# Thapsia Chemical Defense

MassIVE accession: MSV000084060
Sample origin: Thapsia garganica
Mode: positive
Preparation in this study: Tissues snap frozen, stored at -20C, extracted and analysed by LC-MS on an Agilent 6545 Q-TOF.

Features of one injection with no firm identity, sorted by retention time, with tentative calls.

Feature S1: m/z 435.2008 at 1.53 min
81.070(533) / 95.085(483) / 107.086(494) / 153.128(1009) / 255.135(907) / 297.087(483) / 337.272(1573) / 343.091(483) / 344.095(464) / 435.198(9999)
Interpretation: Ion formula probably C21H32NaO8+. This scan alone may not settle the call. Estimated probability 0.72.

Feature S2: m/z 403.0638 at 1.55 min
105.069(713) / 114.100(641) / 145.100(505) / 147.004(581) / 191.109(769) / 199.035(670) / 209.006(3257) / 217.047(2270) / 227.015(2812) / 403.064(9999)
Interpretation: Likely formula C17H16O10 ([M+Na]+, ion C17H16NaO10+). This scan alone may not settle the call. Estimated probability 0.91.

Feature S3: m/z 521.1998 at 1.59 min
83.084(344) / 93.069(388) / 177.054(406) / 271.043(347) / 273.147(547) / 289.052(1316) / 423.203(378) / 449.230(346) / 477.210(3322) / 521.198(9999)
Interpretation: Ion formula probably C24H34NaO11+. Estimated probability 0.83.

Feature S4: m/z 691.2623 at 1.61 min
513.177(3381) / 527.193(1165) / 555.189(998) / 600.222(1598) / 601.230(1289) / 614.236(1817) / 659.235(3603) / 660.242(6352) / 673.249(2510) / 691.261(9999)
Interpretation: Formula candidates: C38H40N2NaO9+ 0.80. If right, neutral C38H40N2O9, [M+Na]+. Losses from the precursor: H2O to 673.249, CH4O to 659.235.

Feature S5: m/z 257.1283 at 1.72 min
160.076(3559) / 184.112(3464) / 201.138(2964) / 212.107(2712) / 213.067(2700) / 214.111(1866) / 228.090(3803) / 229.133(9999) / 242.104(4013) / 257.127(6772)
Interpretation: Peaks explained: 229.133 C14H17N2O+, 201.138 C13H17N2+, 184.112 C13H14N+, 160.076 C10H10NO+. Ion formula probably C15H17N2O2+. Estimated probability 0.86.

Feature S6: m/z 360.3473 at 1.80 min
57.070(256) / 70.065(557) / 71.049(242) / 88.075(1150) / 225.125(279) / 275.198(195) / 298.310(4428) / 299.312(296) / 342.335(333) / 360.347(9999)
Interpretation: Likely formula C21H45NO3 ([M+H]+, ion C21H46NO3+). Estimated probability 0.81.
Ranked candidates for C21H45NO3 [M+H]+: CCCCCCCCCCCCCCCN(CCO)CCOCCO (in silico), p=0.21; none of these, p=0.79

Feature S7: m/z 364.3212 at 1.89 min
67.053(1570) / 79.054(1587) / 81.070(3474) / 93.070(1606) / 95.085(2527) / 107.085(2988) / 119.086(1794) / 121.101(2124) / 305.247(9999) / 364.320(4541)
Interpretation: Likely formula C23H42NO2 ([M]+, ion C23H42NO2+). Estimated probability 0.83.

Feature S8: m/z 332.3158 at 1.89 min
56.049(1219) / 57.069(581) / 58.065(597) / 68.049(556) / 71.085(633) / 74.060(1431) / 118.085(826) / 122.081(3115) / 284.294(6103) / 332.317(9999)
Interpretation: Fragments: 284.294 C18H38NO+, 122.081 C4H12NO3+, 118.085 C5H12NO2+, 74.060 C3H8NO+, 71.085 C5H11+, 56.049 C3H6N+. Likely formula C19H41NO3 ([M+H]+, ion C19H42NO3+). Estimated probability 0.84.
Ranked candidates for C19H41NO3 [M+H]+: CCCCCCCCCCCCCCC[N+]([O-])(CCO)CCO (in silico), p=0.19; none of these, p=0.81

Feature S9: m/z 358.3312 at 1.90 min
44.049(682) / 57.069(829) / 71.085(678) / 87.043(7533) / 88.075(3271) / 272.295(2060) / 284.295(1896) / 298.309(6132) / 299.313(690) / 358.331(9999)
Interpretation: Ion formula probably C21H44NO3+. Estimated probability 0.52.
Ranked candidates for C21H43NO3 [M+H]+: CCCCCCCCCCCCCCCN(CCO)CCOC(C)=O (in silico), p=0.10; none of these, p=0.90

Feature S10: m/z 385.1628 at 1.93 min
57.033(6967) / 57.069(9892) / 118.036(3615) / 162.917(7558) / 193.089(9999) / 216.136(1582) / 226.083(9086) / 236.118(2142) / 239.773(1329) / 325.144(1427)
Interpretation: Ion formula probably C20H26NaO6+. This scan alone may not settle the call. Estimated probability 0.87.

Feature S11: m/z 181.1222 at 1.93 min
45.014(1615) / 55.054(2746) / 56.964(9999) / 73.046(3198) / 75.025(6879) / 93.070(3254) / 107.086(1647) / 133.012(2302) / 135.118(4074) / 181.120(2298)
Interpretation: Main product ions: 107.086 C8H11+, 93.070 C7H9+, 55.054 C4H7+. Likely formula C11H16O2 ([M+H]+, ion C11H17O2+). Much of the strong signal is not assigned to this ion.

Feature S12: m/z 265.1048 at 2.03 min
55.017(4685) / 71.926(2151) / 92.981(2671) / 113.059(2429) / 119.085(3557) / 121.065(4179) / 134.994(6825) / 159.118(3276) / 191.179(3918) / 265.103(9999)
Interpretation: Ion formula probably C12H18NaO5+. This scan alone may not settle the call. Estimated probability 0.70.

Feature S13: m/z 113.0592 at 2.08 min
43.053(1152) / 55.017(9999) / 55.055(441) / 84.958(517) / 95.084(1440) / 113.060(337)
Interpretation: Ion formula probably C6H9O2+. Estimated probability 0.54.

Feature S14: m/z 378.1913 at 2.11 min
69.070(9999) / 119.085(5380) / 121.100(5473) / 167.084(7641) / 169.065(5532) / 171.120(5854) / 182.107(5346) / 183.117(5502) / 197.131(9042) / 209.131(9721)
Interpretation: Main product ions: 209.131 C16H17+, 69.070 C5H9+. [M+NH4]+ of C20H24O6; best candidate, uncertain: Triptolide, CC(C)C12OC1C1OC13C1(C)CCC4=C(COC4=O)C1CC1OC13C2O. Likely class: Oxepanes. Estimated probability 0.58.
Ranked candidates for C20H24O6 [M+NH4]+: Triptolide, CC(C)C12OC1C1OC13C1(C)CCC4=C(COC4=O)C1CC1OC13C2O, p=0.58; C=C1C2CC34C(C(=O)OC)C5C6(C)C(=O)OC5(CCC6O)C3(CC2O)C14, p=0.06; C=C1C2CC(O)C34C1C3(C2)C(C(=O)OC)C1C2(C)C(=O)OC14CCC2O, p=0.05; CC(C)C12OC1C1OC13C1(C)CCC4=C(COC4=O)C1C1CC3(O1)C2O, p=0.04; none of these, p=0.27

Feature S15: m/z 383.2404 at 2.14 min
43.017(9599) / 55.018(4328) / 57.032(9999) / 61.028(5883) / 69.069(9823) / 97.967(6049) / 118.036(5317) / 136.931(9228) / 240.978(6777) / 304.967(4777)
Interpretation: Ion formula C19H36NaO6+; adduct and structure open. This ion alone may not settle the call. Much of the strong signal is not assigned to this ion.
